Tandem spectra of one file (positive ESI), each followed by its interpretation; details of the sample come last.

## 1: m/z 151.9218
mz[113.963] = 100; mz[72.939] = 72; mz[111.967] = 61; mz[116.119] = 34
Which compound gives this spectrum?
Likely inorganic or metal-containing ion. A better scan would help confirm this. Estimated probability 0.78. Retention 32 s. CE 15.

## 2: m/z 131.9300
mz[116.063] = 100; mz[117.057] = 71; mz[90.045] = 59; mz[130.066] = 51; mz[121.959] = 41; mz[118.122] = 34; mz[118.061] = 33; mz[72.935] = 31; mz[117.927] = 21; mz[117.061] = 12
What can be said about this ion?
Unassigned. The spectrum may be mixed. Retention 61 s. CE 15.

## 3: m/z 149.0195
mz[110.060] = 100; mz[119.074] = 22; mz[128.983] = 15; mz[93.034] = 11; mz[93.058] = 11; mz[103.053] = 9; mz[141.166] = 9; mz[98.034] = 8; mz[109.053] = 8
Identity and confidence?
Unassigned. Retention 62 s. CE 15.

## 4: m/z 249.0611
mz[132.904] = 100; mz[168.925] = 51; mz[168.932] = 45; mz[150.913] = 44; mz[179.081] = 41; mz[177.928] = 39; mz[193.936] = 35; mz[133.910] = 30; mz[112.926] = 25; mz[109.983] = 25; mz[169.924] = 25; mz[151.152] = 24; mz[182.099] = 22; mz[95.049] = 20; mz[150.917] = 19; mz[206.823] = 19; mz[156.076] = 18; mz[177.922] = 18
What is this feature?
No confident match or formula. Retention 69 s. CE 15.

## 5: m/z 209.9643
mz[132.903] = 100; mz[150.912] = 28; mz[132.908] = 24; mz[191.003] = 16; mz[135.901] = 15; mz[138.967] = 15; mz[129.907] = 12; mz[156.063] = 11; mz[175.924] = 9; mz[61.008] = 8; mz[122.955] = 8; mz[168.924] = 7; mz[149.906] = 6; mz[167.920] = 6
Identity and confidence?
Likely inorganic or metal-containing ion. A better scan would help confirm this. Estimated probability 0.78. Retention 101 s. CE 15.

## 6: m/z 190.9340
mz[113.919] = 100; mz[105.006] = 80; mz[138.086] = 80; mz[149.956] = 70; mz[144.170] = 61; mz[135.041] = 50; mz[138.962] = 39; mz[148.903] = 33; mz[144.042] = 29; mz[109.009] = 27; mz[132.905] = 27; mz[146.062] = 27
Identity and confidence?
Likely inorganic or metal-containing ion. A better scan would help confirm this. Estimated probability 0.78. Retention 172 s. CE 15.

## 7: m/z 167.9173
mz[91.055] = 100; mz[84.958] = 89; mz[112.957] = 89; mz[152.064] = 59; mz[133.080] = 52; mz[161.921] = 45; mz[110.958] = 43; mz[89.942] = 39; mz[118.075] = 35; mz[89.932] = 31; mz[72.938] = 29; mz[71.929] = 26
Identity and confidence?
Likely inorganic or metal-containing ion. A better scan would help confirm this. Estimated probability 0.78. Retention 177 s. CE 15.

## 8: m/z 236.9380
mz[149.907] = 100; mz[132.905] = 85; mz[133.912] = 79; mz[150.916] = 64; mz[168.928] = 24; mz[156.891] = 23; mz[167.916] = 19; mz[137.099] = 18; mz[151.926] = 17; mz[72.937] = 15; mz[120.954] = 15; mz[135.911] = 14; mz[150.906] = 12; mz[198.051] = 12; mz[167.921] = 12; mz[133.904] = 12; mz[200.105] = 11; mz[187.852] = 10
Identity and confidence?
Likely inorganic or metal-containing ion. Estimated probability 0.80. Retention 185 s. CE 15.

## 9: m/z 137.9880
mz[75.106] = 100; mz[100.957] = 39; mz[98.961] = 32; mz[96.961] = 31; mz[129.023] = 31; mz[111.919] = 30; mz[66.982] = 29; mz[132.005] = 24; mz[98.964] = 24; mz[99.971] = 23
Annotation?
Likely inorganic or metal-containing ion. A better scan would help confirm this. Estimated probability 0.77. Retention 242 s. CE 15.

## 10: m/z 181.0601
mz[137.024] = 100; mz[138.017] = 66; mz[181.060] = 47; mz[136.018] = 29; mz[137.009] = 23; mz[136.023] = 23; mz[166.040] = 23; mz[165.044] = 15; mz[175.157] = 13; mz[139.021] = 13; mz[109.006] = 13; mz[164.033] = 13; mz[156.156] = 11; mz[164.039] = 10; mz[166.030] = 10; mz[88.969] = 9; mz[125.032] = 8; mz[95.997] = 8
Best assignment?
Ion formula C9H11N2S+; adduct and structure open. The selected precursor is its M+2 isotope peak. Retention 259 s. CE 15.

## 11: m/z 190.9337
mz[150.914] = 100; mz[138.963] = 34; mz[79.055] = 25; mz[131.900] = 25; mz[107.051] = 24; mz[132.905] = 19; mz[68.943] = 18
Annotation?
Unknown. Retention 271 s. CE 15.

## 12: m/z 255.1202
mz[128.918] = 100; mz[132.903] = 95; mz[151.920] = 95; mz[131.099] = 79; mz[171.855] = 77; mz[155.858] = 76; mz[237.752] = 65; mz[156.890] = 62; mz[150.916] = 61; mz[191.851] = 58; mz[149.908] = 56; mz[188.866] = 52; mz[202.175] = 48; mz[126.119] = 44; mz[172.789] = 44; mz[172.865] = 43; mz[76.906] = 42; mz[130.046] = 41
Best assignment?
No confident match or formula. Retention 275 s. CE 15.

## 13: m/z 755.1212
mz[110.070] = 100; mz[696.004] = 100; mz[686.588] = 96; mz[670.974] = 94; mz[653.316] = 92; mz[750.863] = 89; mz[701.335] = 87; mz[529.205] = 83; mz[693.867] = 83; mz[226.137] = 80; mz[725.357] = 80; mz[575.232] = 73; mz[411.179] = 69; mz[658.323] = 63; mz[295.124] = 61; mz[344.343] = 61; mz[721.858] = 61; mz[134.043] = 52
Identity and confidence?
Likely multiply charged ion. This ion alone may not settle the call. Estimated probability 0.90. The spectrum may be mixed. Retention 332 s. CE 15.

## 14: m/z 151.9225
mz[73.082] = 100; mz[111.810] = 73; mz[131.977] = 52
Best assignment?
Likely inorganic or metal-containing ion. A better scan would help confirm this. Estimated probability 0.77. Retention 341 s. CE 15.

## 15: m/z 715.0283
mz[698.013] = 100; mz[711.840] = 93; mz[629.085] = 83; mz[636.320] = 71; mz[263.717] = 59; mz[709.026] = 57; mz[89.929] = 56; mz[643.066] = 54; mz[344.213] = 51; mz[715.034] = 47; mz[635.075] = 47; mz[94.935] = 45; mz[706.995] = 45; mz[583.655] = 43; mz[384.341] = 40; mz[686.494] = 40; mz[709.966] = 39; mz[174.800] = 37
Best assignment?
Likely multiply charged ion. This ion alone may not settle the call. Estimated probability 0.90. The spectrum may be mixed. Retention 359 s. CE 15.

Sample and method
Acquired on: Waters SYNAPT G2-S
